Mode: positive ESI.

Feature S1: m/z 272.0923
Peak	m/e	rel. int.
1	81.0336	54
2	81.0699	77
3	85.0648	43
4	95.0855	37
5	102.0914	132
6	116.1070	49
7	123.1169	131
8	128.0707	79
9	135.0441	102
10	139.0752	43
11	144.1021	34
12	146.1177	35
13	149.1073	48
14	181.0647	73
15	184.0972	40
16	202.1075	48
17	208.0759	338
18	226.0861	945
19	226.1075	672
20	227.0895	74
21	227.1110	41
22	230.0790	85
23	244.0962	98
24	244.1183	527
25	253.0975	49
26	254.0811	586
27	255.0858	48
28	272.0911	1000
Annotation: Precursor loses H2O to 254.0811, CH2O2 to 226.0861, CH2O2 + H2O to 208.0759. Low-mass fragments fit 116.1070 C6H14NO+, 102.0914 C5H12NO+, 81.0699 C6H9+, 81.0336 C5H5O+. No formula scored well. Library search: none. RT 2.8 min.

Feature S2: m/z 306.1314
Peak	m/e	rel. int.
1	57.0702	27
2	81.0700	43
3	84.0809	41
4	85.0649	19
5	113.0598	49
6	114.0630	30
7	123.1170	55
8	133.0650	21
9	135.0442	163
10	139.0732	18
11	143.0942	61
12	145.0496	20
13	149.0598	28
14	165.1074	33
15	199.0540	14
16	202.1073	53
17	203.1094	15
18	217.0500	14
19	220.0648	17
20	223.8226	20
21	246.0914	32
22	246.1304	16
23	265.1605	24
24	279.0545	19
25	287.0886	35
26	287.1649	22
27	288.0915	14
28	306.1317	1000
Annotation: Ion formula probably C14H21NNaO5+. Another ion of the same compound would help confirm this. Confidence 0.83. RT 2.8 min.
Assigned peaks: 57.0702 = C4H9+; 81.0700 = C6H9+; 84.0809 = C5H10N+; 85.0649 = C5H9O+; 113.0598 = C6H9O2+; 123.1170 = C9H15+; 133.0650 = C9H9O+; 135.0442 = C8H7O2+; 139.0732 = C6H12NaO2+; 145.0496 = C6H9O4+; 149.0598 = C9H9O2+; 202.1073 = C9H16NO4+; 306.1317 = C14H21NNaO5+ (precursor)

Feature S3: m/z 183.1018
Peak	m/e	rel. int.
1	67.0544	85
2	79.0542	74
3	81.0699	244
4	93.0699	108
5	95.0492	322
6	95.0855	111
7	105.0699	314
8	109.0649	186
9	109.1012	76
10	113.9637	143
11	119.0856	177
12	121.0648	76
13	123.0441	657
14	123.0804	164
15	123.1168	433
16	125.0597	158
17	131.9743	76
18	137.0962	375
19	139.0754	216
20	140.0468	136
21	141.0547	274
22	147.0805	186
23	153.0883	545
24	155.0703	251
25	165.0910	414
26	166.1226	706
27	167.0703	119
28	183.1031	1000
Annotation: C10H15O3+; most likely C10H14O3 as [M+H]+. No structure assigned. Confidence 0.89. RT 2.8 min.
Assigned peaks: 67.0544 = C5H7+; 79.0542 = C6H7+; 81.0699 = C6H9+; 93.0699 = C7H9+ (C3H6O3 lost); 95.0492 = C6H7O+ (C4H8O2 lost); 95.0855 = C7H11+ (C3H4O3 lost); 105.0699 = C8H9+ (C2H6O3 lost); 109.0649 = C7H9O+ (C3H6O2 lost); 109.1012 = C8H13+ (C2H2O3 lost); 119.0856 = C9H11+ (CH2O2 + H2O lost); 121.0648 = C8H9O+ (C2H6O2 lost); 123.0441 = C7H7O2+ (C3H8O lost); 123.0804 = C8H11O+ (C2H4O2 lost); 125.0597 = C7H9O2+ (C3H6O lost); 137.0962 = C9H13O+ (CH2O2 lost); 139.0754 = C8H11O2+ (C2H4O lost); 140.0468 = C7H8O3+•; 141.0547 = C7H9O3+ (C3H6 lost); 147.0805 = C10H11O+ (2 H2O lost); 155.0703 = C8H11O3+ (C2H4 lost); 165.0910 = C10H13O2+ (H2O lost); 167.0703 = C9H11O3+ (CH4 lost); 183.1031 = C10H15O3+ (precursor)

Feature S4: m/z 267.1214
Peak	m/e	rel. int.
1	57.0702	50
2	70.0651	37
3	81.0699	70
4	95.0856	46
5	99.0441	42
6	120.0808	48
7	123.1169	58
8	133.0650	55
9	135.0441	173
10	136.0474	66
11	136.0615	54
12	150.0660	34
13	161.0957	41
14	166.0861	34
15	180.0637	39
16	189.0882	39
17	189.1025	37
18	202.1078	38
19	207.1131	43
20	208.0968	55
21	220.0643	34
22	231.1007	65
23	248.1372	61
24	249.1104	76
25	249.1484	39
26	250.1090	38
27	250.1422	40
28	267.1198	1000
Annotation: Precursor loses H2O to 249.1104, 2 H2O to 231.1007. Low-mass fragments fit 161.0957 C11H13O+, 136.0615 C5H6N5+, 123.1169 C9H15+, 120.0808 C8H10N+, 99.0441 C5H7O2+, 95.0856 C7H11+, 81.0699 C6H9+, 70.0651 C4H8N+, 57.0702 C4H9+. Possible markers: 136.0615 (protonated adenine), 120.0808 (phenylalanine immonium), 70.0651 (proline immonium). No formula scored well. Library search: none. RT 2.8 min.

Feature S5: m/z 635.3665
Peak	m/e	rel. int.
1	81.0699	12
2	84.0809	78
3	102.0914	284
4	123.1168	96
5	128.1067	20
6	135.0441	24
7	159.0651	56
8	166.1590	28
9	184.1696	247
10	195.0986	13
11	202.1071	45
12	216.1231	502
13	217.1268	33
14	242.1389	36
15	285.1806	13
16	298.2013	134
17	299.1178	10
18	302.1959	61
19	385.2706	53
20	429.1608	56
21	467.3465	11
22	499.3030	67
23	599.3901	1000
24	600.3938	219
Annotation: Precursor loses HCl to 599.3901. Low-mass fragments fit 159.0651 C7H11O4+, 123.1168 C9H15+, 102.0914 C5H12NO+, 84.0809 C5H10N+. No formula scored well. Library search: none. RT 2.8 min.

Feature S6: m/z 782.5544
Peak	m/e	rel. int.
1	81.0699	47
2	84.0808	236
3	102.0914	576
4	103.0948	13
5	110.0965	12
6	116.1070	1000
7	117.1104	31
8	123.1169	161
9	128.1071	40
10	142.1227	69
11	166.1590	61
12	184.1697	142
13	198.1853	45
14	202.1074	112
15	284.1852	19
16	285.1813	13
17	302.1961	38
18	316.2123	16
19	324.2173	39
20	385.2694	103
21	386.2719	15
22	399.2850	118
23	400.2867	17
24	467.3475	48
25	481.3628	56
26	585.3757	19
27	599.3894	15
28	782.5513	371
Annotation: Low-mass fragments fit 166.1590 C11H20N+, 142.1227 C8H16NO+, 123.1169 C9H15+, 116.1070 C6H14NO+, 102.0914 C5H12NO+, 84.0808 C5H10N+. Possible markers: 84.0808 (lysine or pipecolate immonium). No formula scored well. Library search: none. RT 2.8 min.

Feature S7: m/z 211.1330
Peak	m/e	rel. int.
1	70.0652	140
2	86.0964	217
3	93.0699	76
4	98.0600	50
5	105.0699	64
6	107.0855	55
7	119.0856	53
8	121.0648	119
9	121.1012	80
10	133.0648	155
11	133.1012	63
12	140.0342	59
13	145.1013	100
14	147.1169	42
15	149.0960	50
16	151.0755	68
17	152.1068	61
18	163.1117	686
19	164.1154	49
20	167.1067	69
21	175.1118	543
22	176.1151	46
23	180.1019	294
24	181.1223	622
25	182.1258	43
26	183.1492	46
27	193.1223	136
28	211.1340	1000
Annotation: Precursor loses H2O to 193.1223, CH2O to 181.1223, 2 H2O to 175.1118. Low-mass fragments fit 163.1117 C11H15O+, 152.1068 C9H14NO+, 151.0755 C9H11O2+, 149.0960 C10H13O+, 147.1169 C11H15+, 145.1013 C11H13+, 133.1012 C10H13+, 121.0648 C8H9O+, 119.0856 C9H11+, 107.0855 C8H11+, 105.0699 C8H9+, 93.0699 C7H9+, 86.0964 C5H12N+. Possible markers: 86.0964 (leucine or isoleucine immonium). No formula scored well. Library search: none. RT 2.9 min.

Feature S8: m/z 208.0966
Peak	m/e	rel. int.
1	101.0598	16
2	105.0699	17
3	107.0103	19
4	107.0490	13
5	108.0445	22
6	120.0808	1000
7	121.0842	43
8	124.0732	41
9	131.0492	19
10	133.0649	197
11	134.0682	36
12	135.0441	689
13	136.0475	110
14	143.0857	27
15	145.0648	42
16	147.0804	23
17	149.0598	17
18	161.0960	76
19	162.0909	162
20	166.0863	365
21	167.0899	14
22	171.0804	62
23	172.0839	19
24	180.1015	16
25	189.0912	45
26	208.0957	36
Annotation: Ion formula probably C11H14NO3+. Confidence 0.78. RT 2.9 min.
Assigned peaks: 120.0808 = C8H10N+ (C3H4O3 lost); 133.0649 = C9H9O+ (C2H5NO2 lost); 135.0441 = C8H7O2+ (C3H7NO lost); 145.0648 = C10H9O+ (CH5NO2 lost); 162.0909 = C10H12NO+ (CH2O2 lost); 166.0863 = C9H12NO2+ (C2H2O lost); 208.0957 = C11H14NO3+ (precursor)

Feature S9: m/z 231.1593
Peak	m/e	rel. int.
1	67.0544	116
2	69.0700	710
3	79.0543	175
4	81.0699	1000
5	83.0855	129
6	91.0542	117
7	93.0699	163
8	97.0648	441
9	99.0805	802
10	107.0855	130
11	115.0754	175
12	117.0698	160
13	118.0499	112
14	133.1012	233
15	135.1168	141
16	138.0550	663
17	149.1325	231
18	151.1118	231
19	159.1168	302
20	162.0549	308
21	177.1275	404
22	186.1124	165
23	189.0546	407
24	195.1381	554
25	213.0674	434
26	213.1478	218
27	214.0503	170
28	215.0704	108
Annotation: C12H23O4+; most likely C12H22O4 as [M+H]+. No structure assigned. Confidence 0.84. RT 2.9 min.
Assigned peaks: 67.0544 = C5H7+; 69.0700 = C5H9+; 79.0543 = C6H7+; 81.0699 = C6H9+; 83.0855 = C6H11+; 91.0542 = C7H7+; 93.0699 = C7H9+; 97.0648 = C6H9O+; 99.0805 = C6H11O+; 107.0855 = C8H11+; 115.0754 = C6H11O2+; 117.0698 = C9H9+; 133.1012 = C10H13+ (C2H10O4 lost); 135.1168 = C10H15+ (C2H8O4 lost); 149.1325 = C11H17+ (CH6O4 lost); 151.1118 = C10H15O+ (C2H8O3 lost); 159.1168 = C12H15+ (H8O4 lost); 177.1275 = C12H17O+ (3 H2O lost); 195.1381 = C12H19O2+ (2 H2O lost); 213.1478 = C12H21O3+ (H2O lost)

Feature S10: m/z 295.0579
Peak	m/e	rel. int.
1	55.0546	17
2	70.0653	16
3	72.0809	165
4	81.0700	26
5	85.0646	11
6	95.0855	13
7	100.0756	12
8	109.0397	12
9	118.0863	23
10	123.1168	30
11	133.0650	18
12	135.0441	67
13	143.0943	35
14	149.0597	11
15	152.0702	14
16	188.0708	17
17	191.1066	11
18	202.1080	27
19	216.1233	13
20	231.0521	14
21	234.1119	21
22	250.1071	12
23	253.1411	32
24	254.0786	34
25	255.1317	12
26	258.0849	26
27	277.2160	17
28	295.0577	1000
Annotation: Low-mass fragments fit 152.0702 C8H10NO2+, 118.0863 C5H12NO2+, 109.0397 C5H5N2O+, 100.0756 C5H10NO+, 95.0855 C7H11+, 85.0646 C5H9O+, 81.0700 C6H9+, 72.0809 C4H10N+, 70.0653 C4H8N+, 55.0546 C4H7+. No formula scored well. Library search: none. RT 2.9 min.

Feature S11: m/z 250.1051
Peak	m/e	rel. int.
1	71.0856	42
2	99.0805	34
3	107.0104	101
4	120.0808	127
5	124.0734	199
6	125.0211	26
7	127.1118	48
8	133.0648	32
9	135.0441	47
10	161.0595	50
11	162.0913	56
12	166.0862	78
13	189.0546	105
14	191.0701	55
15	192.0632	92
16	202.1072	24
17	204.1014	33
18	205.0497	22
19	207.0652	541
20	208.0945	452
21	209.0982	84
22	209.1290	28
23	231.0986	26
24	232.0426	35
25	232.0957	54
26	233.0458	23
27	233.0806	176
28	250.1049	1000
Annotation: C11H17NNaO4+; most likely C11H17NO4 as [M+Na]+. No structure assigned. Confidence 0.78. RT 2.9 min.
Assigned peaks: 71.0856 = C5H11+; 99.0805 = C6H11O+; 107.0104 = C4H4NaO2+; 120.0808 = C8H10N+; 124.0734 = C5H11NNaO+; 125.0211 = C4H6NaO3+; 127.1118 = C8H15O+; 133.0648 = C9H9O+; 135.0441 = C8H7O2+; 161.0595 = C10H9O2+ (CH8NNaO2 lost); 162.0913 = C10H12NO+ (CH5NaO3 lost); 166.0862 = C9H12NO2+ (C2H5NaO2 lost); 191.0701 = C11H11O3+ (H6NNaO lost); 192.0632 = C8H11NNaO3+ (C3H6O lost); 202.1072 = C9H16NO4+ (C2HNa lost); 208.0945 = C9H15NNaO3+ (C2H2O lost); 250.1049 = C11H17NNaO4+ (precursor)

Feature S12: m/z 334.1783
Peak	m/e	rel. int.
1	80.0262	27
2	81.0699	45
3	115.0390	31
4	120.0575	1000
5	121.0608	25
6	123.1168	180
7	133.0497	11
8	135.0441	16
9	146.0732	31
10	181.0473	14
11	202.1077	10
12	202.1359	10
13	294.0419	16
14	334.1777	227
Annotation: C16H29ClNO4+; most likely C16H28ClNO4 as [M+H]+. No structure assigned. Confidence 0.77. RT 2.9 min.
Ranked candidates for C16H28ClNO4 [M+H]+: CC1(C)CC(OC(=O)CCCC(=O)O)CC(C)(C)N1CCCl (in silico) 0.14; other 0.86
Assigned peaks: 81.0699 = C6H9+; 120.0575 = C5H11ClN+; 123.1168 = C9H15+; 334.1777 = C16H29ClNO4+ (precursor)

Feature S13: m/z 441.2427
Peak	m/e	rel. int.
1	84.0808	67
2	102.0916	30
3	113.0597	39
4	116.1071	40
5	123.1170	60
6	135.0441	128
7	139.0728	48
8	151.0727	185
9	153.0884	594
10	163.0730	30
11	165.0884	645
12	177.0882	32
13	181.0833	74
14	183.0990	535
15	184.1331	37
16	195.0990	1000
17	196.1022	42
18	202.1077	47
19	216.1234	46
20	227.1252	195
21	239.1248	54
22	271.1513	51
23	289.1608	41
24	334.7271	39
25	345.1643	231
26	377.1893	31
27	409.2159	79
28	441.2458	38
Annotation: Low-mass fragments fit 123.1170 C9H15+, 84.0808 C5H10N+. No formula scored well. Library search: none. RT 2.9 min.

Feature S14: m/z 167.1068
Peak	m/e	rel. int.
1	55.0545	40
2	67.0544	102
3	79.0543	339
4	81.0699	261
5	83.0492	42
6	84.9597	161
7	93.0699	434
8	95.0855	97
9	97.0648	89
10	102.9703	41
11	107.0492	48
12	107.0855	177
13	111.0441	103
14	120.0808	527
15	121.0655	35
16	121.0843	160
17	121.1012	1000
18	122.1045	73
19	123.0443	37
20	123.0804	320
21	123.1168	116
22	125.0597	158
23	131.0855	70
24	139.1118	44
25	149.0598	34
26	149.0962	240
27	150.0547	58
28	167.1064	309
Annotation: Precursor loses H2O to 149.0962, C3H6 to 125.0597, CO2 to 123.1168, C2H4O2 to 107.0855. Low-mass fragments fit 149.0962 C10H13O+, 125.0597 C7H9O2+, 123.1168 C9H15+, 123.0804 C8H11O+, 120.0808 C8H10N+, 111.0441 C6H7O2+, 107.0855 C8H11+, 97.0648 C6H9O+, 95.0855 C7H11+, 93.0699 C7H9+, 81.0699 C6H9+, 79.0543 C6H7+, 67.0544 C5H7+. Possible markers: 120.0808 (phenylalanine immonium). No formula scored well. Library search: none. RT 2.9 min.

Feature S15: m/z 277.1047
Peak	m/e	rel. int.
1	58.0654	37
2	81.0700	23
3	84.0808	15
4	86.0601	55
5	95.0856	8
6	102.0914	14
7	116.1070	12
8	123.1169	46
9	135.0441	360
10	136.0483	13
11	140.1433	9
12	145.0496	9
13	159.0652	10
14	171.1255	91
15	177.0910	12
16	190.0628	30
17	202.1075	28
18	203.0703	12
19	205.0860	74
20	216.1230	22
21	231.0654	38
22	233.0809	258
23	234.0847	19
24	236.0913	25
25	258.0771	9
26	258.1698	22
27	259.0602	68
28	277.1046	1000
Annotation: Ion formula probably C13H18NaO5+. Another ion of the same compound would help confirm this. RT 2.9 min.

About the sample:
Species: Alternaria
Mass spectrometer: Q Exactive
Study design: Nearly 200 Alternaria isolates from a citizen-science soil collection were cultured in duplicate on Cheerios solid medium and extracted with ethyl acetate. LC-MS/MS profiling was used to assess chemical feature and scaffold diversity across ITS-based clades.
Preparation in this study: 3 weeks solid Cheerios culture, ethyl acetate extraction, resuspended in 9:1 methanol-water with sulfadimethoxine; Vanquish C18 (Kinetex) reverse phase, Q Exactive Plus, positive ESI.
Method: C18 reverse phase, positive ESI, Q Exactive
Material: fungal culture extract
Extract: ethyl acetate
Time: 3 weeks
Data set: Chemical and Genetic Fungal Diversity
Keywords: LCMS, ALTERNARIA
MassIVE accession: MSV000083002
